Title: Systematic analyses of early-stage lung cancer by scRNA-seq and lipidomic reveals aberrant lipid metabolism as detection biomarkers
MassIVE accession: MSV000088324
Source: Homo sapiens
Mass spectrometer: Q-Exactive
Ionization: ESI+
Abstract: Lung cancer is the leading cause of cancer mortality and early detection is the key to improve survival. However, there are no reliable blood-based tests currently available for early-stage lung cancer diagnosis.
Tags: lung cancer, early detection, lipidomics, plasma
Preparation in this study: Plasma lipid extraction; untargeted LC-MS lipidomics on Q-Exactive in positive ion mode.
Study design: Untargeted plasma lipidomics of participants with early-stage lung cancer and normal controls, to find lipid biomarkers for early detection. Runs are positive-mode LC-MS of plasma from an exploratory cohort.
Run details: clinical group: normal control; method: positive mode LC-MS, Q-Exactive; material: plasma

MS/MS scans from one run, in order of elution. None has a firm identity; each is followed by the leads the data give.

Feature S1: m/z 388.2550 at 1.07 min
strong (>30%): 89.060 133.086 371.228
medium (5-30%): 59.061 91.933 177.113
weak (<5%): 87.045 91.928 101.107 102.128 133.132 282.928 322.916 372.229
[M+NH4]+ of C16H34O9, probably Octaethylene glycol, OCCOCCOCCOCCOCCOCCOCCOCCO. Likely class: Organooxygen compounds. Estimated probability 0.90.
Ranked candidates for C16H34O9 [M+NH4]+: Octaethylene glycol, OCCOCCOCCOCCOCCOCCOCCOCCO (0.90) | something else (0.10)
Fragment ions: 371.228 C16H35O9+ (loss of NH3) | 177.113 C8H17O4+ | 133.086 C6H13O3+ | 89.060 C4H9O2+

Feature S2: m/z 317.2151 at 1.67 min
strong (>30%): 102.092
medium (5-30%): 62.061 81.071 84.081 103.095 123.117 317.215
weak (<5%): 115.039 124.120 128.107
Ion formula probably C16H30NO5+. What was isolated is the M+1 isotope of that ion. Estimated probability 0.61.

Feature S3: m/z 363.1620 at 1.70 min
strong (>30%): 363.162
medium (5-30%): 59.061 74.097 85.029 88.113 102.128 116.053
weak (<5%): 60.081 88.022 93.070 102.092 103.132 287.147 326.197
Low-mass fragments fit 102.128 C6H16N+, 88.113 C5H14N+, 85.029 C4H5O2+, 74.097 C4H12N+, 59.061 C2H7N2+.

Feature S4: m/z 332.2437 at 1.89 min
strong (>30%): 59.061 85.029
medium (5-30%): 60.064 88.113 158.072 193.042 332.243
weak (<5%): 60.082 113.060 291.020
Ion formula probably C17H34NO5+. Another ion of the same compound would help confirm this. Some main peaks are unassigned, so the spectrum may be mixed.

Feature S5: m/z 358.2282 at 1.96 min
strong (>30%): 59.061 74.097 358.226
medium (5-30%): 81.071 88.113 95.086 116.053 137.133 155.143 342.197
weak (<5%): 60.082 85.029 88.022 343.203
Low-mass fragments fit 95.086 C7H11+, 88.113 C5H14N+, 85.029 C4H5O2+, 81.071 C6H9+, 74.097 C4H12N+, 60.082 C3H10N+, 59.061 C2H7N2+.

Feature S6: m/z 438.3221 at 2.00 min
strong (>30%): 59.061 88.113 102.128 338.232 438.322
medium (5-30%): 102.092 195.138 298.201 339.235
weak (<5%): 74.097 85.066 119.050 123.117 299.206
Low-mass fragments fit 123.117 C9H15+, 102.128 C6H16N+, 88.113 C5H14N+, 74.097 C4H12N+, 59.061 C2H7N2+.

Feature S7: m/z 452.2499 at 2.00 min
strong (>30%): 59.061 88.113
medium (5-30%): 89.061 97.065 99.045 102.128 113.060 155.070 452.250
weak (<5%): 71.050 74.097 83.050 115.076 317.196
Low-mass fragments fit 102.128 C6H16N+, 89.061 C4H9O2+, 88.113 C5H14N+, 59.061 C2H7N2+.

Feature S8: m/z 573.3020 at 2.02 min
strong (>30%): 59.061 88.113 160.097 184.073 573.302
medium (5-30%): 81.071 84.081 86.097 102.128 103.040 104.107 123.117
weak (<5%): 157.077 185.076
Low-mass fragments fit 123.117 C9H15+, 104.107 C5H14NO+, 103.040 C4H7O3+, 102.128 C6H16N+, 88.113 C5H14N+, 86.097 C5H12N+, 84.081 C5H10N+, 81.071 C6H9+, 59.061 C2H7N2+.

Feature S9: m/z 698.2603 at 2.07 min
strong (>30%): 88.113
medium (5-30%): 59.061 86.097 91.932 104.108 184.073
Low-mass fragments fit 104.108 C5H14NO+, 88.113 C5H14N+, 86.097 C5H12N+, 59.061 C2H7N2+. Tentative formulas, best first: C27H44N3O18+, score 0.17.

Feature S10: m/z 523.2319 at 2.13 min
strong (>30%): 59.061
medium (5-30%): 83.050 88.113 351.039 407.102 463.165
Low-mass fragments fit 88.113 C5H14N+, 59.061 C2H7N2+.

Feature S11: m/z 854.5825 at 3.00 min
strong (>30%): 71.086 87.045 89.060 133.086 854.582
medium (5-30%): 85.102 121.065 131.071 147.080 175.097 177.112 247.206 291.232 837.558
Tentatively CCCCCCCCCc1ccc(OCCOCCOCCOCCOCCOCCOCCOCCOCCOCCOCCOCCOCCOCCO)cc1 or a related isomer (C43H80O15, [M+NH4]+). Estimated probability 0.52.
Ranked candidates for C43H80O15 [M+NH4]+: CCCCCCCCCc1ccc(OCCOCCOCCOCCOCCOCCOCCOCCOCCOCCOCCOCCOCCOCCO)cc1 (0.33) | CCC(C)CCC(CC)c1ccc(OCCOCCOCCOCCOCCOCCOCCOCCOCCOCCOCCOCCOCCOCCO)cc1 (0.06) | CCCCCCC(C)(C)c1ccc(OCCOCCOCCOCCOCCOCCOCCOCCOCCOCCOCCOCCOCCOCCO)cc1 (0.04) | something else (0.57)
Fragment ions: 854.582 precursor | 837.558 C43H81O15+ (loss of NH3) | 291.232 C19H31O2+ | 247.206 C17H27O+ | 177.112 C8H17O4+ | 175.097 C8H15O4+ | 147.080 C10H11O+ | 133.086 C6H13O3+ | 131.071 C6H11O3+ | 121.065 C8H9O+ | 89.060 C4H9O2+ | 87.045 C4H7O2+ | 85.102 C6H13+ | 71.086 C5H11+

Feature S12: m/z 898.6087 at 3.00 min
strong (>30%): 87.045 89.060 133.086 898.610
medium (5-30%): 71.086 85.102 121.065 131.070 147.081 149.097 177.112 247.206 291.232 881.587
Tentatively CCCCCCCCCc1ccc(OCCOCCOCCOCCOCCOCCOCCOCCOCCOCCOCCOCCOCCOCCOCCO)cc1 or a related isomer (C45H84O16, [M+NH4]+). Estimated probability 0.52.
Ranked candidates for C45H84O16 [M+NH4]+: CCCCCCCCCc1ccc(OCCOCCOCCOCCOCCOCCOCCOCCOCCOCCOCCOCCOCCOCCOCCO)cc1 (0.39) | CCC(C)CCC(CC)c1ccc(OCCOCCOCCOCCOCCOCCOCCOCCOCCOCCOCCOCCOCCOCCOCCO)cc1 (0.04) | something else (0.57)
Fragment ions: 898.610 precursor | 881.587 C45H85O16+ (loss of NH3) | 291.232 C19H31O2+ | 247.206 C17H27O+ | 177.112 C8H17O4+ | 149.097 C10H13O+ | 147.081 C10H11O+ | 133.086 C6H13O3+ | 131.070 C6H11O3+ | 121.065 C8H9O+ | 89.060 C4H9O2+ | 87.045 C4H7O2+ | 85.102 C6H13+ | 71.086 C5H11+

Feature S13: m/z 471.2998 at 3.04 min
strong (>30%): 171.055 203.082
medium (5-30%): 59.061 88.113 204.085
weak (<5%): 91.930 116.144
Low-mass fragments fit 88.113 C5H14N+, 59.061 C2H7N2+.

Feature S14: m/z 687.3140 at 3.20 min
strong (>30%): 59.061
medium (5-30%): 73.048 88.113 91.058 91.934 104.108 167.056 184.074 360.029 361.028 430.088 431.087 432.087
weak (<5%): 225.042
Low-mass fragments fit 104.108 C5H14NO+, 88.113 C5H14N+, 59.061 C2H7N2+.

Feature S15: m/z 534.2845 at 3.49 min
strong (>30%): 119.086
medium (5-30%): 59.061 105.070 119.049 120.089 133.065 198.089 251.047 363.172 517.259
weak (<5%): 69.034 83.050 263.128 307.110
Ion C32H40NO6+, likely [M+NH4]+ of C32H36O6; structure open. Estimated probability 0.78.
Fragment ions: 517.259 C32H37O6+ (loss of NH3) | 263.128 C15H19O4+ | 133.065 C9H9O+ | 119.086 C9H11+ | 119.049 C8H7O+ | 105.070 C8H9+
